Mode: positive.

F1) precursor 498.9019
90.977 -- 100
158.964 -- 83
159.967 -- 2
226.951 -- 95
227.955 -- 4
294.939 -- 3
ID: Probably not a sample metabolite as such: salt cluster ion, C7H3O10F6Na6+. Retention 7.8 min.

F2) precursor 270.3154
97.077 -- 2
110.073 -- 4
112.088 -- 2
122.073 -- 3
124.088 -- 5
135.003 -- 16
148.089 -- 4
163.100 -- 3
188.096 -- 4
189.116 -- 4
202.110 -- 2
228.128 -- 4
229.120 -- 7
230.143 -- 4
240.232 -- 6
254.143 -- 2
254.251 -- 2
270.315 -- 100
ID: Tentative composition C18H40N+. Retention 7.7 min.

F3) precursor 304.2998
90.978 -- 6
91.055 -- 42 [C7H7+]
92.059 -- 2
95.087 -- 2 [C7H11+]
109.077 -- 1
111.093 -- 2
112.088 -- 2
119.051 -- 1
135.118 -- 2
149.083 -- 1
151.099 -- 1
165.115 -- 1
195.026 -- 1
201.165 -- 2
212.237 -- 21 [C14H30N+ (loss of C7H8)]
213.244 -- 2
243.171 -- 1
304.300 -- 100 [C21H38N+ (precursor)]
ID: [M]+ of C21H38N: Benzododecinium, CCCCCCCCCCCC[N+](C)(C)Cc1ccccc1, or an isomer much like it. Likely class: Benzene and substituted derivatives. This scan alone may not settle the call. Retention 7.6 min.
Ranked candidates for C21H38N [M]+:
  Benzododecinium, CCCCCCCCCCCC[N+](C)(C)Cc1ccccc1, p=90%
  none of these, p=10%

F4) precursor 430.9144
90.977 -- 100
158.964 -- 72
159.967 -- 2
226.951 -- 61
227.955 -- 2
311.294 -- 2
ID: Probably not a sample metabolite as such: salt cluster ion, C6H6O12Na7+. Retention 7.7 min.

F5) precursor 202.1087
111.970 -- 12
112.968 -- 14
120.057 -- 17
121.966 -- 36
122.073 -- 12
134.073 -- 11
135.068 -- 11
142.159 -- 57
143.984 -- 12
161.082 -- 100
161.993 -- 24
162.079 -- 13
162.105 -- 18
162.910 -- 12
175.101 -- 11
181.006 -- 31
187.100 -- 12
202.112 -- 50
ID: The ion is C10H12N5+. This scan alone may not settle the call. Much of the strong signal is not assigned to this ion. Retention 7.7 min.

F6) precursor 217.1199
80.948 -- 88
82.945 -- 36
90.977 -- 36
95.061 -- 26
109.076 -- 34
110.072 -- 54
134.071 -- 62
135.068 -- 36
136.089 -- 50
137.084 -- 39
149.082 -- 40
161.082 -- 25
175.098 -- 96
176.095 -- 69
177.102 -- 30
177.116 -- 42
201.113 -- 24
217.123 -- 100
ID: Small ions: 134.071 C7H8N3+, 110.072 C5H8N3+, 109.076 C6H9N2+, 95.061 C5H7N2+. Possible markers: 110.072 (histidine immonium). Retention 7.6 min.

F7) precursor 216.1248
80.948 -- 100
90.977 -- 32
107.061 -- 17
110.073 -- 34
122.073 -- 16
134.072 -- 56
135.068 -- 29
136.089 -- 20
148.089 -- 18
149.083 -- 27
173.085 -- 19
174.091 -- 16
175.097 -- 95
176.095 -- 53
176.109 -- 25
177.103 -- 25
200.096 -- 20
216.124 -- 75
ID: Tentative composition C11H14N5+. Another ion of the same compound would help confirm this. Much of the strong signal is not assigned to this ion. Retention 7.7 min.

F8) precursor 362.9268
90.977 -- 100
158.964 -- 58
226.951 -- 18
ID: Probably not a sample metabolite as such: salt cluster ion, C5H5O10Na6+. Retention 7.7 min.

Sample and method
Organism: Homo sapiens
Instrument: Q Exactive
Preparation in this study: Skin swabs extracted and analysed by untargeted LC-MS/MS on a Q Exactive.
This injection: material: skin swab
Project: MS Person Group 2
